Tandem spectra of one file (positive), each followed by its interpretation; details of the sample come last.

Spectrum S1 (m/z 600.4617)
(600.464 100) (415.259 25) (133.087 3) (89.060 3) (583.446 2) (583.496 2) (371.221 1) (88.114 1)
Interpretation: Low-mass fragments fit 133.087 C6H13O3+, 89.060 C4H9O2+. It comes off at 5.6 min.

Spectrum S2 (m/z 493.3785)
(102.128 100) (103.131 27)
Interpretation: Best ion formula, uncertain: C32H49N2O2+. Estimated probability 0.84. It comes off at 15.4 min.
Peaks: 102.128 C6H16N+
Possible structures for C32H48N2O2 [M+H]+ (probability): C=CCc1cc(CN(CCC)CCC)c(O)c(-c2cc(CC=C)c(O)c(CN(CCC)CCC)c2)c1, p=40%; C=CCc1cc(CN(C(C)C)C(C)C)c(O)c(-c2cc(CC=C)c(O)c(CN(C(C)C)C(C)C)c2)c1, p=33%; something else, p=27%

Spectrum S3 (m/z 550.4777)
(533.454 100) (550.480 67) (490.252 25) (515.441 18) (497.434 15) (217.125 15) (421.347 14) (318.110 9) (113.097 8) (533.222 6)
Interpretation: Losses from the precursor: NH3 to 533.454, H2O + NH3 to 515.441. Low-mass fragments fit 113.097 C7H13O+. It comes off at 3.8 min.

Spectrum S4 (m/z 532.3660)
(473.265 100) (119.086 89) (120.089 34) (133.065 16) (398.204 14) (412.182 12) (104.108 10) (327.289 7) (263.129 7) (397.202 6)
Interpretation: Low-mass fragments fit 119.086 C9H11+, 104.108 C5H14NO+. It comes off at 2.0 min.

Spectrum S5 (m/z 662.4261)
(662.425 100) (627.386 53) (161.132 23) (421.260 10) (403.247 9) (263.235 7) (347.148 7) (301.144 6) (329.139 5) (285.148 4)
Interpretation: Best ion formula, uncertain: C37H60NO9+. Estimated probability 0.62. It comes off at 3.1 min.
Peaks: 161.132 C12H17+; 285.148 C18H21O3+; 301.144 C18H21O4+; 329.139 C19H21O5+; 347.148 C19H23O6+; 403.247 C24H35O5+; 421.260 C24H37O6+; 627.386 C37H55O8+ (H2O + NH3 lost); 662.425 C37H60NO9+ (precursor)

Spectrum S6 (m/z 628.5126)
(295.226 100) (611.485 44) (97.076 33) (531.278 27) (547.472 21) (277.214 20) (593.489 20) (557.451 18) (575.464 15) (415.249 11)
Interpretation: Best ion formula, uncertain: C36H70NO7+. Another ion of the same compound would help confirm this. Estimated probability 0.60. It comes off at 2.0 min.
Peaks: 295.226 C18H31O3+; 547.472 C35H63O4+ (CH7NO3 lost); 611.485 C36H67O7+ (NH3 lost)

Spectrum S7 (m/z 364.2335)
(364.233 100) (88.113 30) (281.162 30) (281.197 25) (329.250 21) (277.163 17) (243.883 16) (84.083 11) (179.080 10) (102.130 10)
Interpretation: Low-mass fragments fit 88.113 C5H14N+. Tentative formulas, best first: C17H34NO7+ (42% of fragment height). It comes off at 17.8 min.

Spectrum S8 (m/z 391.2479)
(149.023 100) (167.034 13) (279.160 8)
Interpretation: Tentative formulas, best first: C23H35O5+ (87% of fragment height). Top candidate: [M+H]+ of C23H34O5. If C23H35O5+: fragment formulas: 279.160 C16H23O4+, 167.034 C8H7O4+, 149.023 C8H5O3+. It comes off at 15.9 min.

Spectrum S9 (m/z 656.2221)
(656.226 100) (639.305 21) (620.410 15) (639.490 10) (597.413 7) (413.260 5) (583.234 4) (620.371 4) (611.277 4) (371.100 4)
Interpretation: No confident match or formula. It comes off at 3.9 min.

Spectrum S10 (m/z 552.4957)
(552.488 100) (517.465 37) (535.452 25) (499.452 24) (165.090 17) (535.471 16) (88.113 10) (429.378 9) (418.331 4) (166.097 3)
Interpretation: Losses from the precursor: NH3 to 535.471. Low-mass fragments fit 166.097 C8H12N3O+, 88.113 C5H14N+. It comes off at 4.4 min.

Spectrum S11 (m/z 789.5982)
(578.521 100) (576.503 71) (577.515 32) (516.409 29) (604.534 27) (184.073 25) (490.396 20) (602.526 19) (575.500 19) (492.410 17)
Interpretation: Best ion formula, uncertain: C53H82KO2+. Another ion of the same compound would help confirm this. Estimated probability 0.53. It comes off at 9.5 min.
Peaks: 490.396 C33H55K+•; 492.410 C33H57K+•; 516.409 C35H57K+•; 576.503 C39H69K+•; 577.515 C39H70K+; 578.521 C39H71K+•; 604.534 C41H73K+•

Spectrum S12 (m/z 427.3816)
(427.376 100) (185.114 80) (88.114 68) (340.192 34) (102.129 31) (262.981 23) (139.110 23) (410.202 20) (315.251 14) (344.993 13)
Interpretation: Low-mass fragments fit 102.129 C6H16N+. It comes off at 11.5 min.

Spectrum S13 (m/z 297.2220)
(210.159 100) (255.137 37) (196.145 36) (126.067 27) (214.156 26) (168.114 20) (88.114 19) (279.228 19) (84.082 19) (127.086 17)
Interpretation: No annotation. It comes off at 12.6 min.

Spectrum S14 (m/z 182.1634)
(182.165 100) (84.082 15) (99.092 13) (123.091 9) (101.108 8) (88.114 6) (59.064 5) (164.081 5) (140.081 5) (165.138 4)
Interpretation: Likely formula C10H19N3 ([M+H]+, ion C10H20N3+). It comes off at 15.9 min.

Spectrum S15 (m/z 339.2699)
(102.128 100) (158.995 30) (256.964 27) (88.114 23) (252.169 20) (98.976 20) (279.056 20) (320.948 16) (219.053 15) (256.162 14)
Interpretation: Low-mass fragments fit 102.128 C6H16N+. It comes off at 16.5 min.

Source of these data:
Organism: Homo sapiens
Clinical group: healthy control
Material: plasma
Method: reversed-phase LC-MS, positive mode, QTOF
Treatment: rest
Data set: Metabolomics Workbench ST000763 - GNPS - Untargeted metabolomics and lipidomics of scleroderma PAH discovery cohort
